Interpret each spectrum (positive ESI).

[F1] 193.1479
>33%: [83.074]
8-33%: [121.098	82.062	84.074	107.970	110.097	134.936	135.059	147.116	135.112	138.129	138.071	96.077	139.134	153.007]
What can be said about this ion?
Unknown. tR 4.8 min.

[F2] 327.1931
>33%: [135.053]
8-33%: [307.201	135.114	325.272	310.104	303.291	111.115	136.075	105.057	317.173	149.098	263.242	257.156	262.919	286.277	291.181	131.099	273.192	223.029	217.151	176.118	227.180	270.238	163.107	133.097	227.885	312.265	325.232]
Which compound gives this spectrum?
Small ions: 163.107 C6H15N2O3+, 133.097 C5H13N2O2+. tR 4.8 min.

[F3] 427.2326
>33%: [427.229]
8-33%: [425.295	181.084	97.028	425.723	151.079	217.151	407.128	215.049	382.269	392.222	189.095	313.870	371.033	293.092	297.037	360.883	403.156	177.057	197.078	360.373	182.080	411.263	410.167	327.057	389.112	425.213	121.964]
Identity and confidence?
Ion formula probably C21H34F2NaO5+. Another ion of the same compound would help confirm this. Much of the strong signal is not assigned to this ion. tR 4.3 min.

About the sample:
Organism: Homo sapiens
Instrument: maXis
Study design: Skin molecules were sampled by swabbing the hands of volunteers and their mobile phones to test whether traces of a person can be detected on objects. Runs cover several hand samples per volunteer plus one phone sample.
Clinical group: healthy
Material: hand skin swab
Method: C18 reverse phase, ESI positive, maXis
Extract: ethanol-water (1:1)
Data set: Trace detection of skin molecules on objects Volunteers 1-11 MS/MS Data
Accession: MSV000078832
